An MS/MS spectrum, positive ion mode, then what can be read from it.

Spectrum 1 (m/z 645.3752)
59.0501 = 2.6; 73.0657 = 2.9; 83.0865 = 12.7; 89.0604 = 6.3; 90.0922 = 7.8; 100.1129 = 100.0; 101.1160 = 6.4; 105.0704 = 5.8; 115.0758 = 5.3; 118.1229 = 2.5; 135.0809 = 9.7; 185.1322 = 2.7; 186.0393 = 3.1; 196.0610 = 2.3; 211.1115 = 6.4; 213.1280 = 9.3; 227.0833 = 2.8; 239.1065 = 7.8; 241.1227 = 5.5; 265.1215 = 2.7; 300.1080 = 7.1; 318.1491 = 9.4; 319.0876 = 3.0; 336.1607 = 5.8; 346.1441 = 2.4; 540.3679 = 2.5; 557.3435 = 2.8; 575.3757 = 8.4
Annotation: Low-mass fragments fit 135.0809 C9H11O+, 115.0758 C6H11O2+, 105.0704 C8H9+, 100.1129 C6H14N+, 90.0922 C4H12NO+, 89.0604 C4H9O2+, 83.0865 C6H11+. No formula scored well. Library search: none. Observed at 13.3 min.

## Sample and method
Organism or sample type: Fusarium fujikuroi
Mass spectrometer: Q Exactive
Study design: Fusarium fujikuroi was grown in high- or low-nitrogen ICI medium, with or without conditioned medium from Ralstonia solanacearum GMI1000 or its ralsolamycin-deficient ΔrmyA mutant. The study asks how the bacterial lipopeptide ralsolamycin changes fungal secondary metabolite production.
Sample metadata: material: culture extract; medium: low-nitrogen ICI medium (6 mM NH4NO3); treatment: conditioned medium of R. solanacearum ΔrmyA mutant (no ralsolamycin)
Project: Fusarium
